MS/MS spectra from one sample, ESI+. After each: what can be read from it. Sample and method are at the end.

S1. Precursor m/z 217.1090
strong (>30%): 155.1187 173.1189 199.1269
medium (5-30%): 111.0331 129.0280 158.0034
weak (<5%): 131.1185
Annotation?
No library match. No formula scored well. Neutral losses: CO2 to 173.1189. Eluted at 1.2 min.

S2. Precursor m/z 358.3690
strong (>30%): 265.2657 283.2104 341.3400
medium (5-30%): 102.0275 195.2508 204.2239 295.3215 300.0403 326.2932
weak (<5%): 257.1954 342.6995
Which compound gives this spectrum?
Tentative composition C22H48NO2+. Much of the strong signal is not assigned to this ion. Eluted at 1.0 min.

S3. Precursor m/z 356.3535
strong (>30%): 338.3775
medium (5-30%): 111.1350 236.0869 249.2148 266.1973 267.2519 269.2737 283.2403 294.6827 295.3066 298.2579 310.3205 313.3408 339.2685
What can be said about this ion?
Tentative composition C22H46NO2+. This scan alone may not settle the call. Much of the strong signal is not assigned to this ion. Eluted at 1.1 min.

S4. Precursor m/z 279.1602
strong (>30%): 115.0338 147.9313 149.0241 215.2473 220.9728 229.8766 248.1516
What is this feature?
Tentative composition C16H23O4+. This scan alone may not settle the call. Eluted at 1.2 min.

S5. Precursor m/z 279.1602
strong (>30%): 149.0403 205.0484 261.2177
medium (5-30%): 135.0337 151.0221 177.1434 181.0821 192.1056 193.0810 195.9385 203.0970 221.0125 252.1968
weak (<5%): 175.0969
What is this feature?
Tentative composition C16H23O4+. This scan alone may not settle the call. Much of the strong signal is not assigned to this ion. Eluted at 1.2 min.

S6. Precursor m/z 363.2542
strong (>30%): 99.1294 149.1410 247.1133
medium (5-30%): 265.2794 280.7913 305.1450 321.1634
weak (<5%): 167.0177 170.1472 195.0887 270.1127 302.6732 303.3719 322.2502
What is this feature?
Tentative composition C22H35O4+. This scan alone may not settle the call. Much of the strong signal is not assigned to this ion. Eluted at 1.1 min.

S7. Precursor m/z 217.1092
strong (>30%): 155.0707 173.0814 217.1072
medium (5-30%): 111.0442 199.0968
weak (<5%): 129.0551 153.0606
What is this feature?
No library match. No formula scored well. By mass alone: 173.0814 C8H13O4+, 155.0707 C8H11O3+, 111.0442 C6H7O2+. Eluted at 1.0 min.

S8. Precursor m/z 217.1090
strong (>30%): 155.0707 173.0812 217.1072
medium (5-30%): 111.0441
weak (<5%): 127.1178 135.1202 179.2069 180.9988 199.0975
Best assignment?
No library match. No formula scored well. By mass alone: 173.0812 C8H13O4+, 155.0707 C8H11O3+, 111.0441 C6H7O2+. Eluted at 1.2 min.

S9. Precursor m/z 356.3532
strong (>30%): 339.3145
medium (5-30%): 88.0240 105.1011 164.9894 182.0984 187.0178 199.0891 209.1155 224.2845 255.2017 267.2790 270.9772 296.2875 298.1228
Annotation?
Composition C22H46NO2+; not identified further. Much of the strong signal is not assigned to this ion. Eluted at 0.7 min.

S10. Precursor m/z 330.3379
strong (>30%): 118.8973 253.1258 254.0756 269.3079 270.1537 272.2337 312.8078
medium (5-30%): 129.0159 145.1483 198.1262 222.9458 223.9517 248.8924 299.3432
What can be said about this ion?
Tentative composition C20H44NO2+. This scan alone may not settle the call. Much of the strong signal is not assigned to this ion. Eluted at 1.0 min.

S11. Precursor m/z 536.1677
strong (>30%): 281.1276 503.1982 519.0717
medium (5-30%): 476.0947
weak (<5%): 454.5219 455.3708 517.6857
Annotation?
Likely siloxane background ion. This scan alone may not settle the call. Estimated probability 0.90. Eluted at 1.1 min.

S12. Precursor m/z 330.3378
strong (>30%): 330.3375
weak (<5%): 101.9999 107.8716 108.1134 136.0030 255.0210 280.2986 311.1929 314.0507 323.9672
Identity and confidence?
Tentative composition C20H44NO2+. This scan alone may not settle the call. Eluted at 0.8 min.

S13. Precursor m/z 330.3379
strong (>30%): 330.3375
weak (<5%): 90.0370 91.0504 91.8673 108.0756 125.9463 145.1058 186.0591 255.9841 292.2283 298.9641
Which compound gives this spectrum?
Composition C20H44NO2+; not identified further. This scan alone may not settle the call. Eluted at 1.0 min.

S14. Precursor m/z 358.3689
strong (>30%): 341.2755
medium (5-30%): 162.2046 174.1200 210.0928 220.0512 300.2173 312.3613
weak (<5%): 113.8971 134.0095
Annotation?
Tentative composition C22H48NO2+. Much of the strong signal is not assigned to this ion. Eluted at 0.8 min.

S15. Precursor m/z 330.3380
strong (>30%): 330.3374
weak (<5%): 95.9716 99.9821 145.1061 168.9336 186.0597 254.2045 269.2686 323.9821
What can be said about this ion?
Tentative composition C20H44NO2+. This scan alone may not settle the call. Eluted at 1.1 min.

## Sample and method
Sample origin: Homo sapiens
Instrument: LTQ Orbitrap Velos
Study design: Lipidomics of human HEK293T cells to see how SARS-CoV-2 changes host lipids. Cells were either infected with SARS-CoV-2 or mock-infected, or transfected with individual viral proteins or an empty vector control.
Sample: strain: HEK293T; material: cells; treatment: viral protein NSP1 plasmid; time: 48 h
Study: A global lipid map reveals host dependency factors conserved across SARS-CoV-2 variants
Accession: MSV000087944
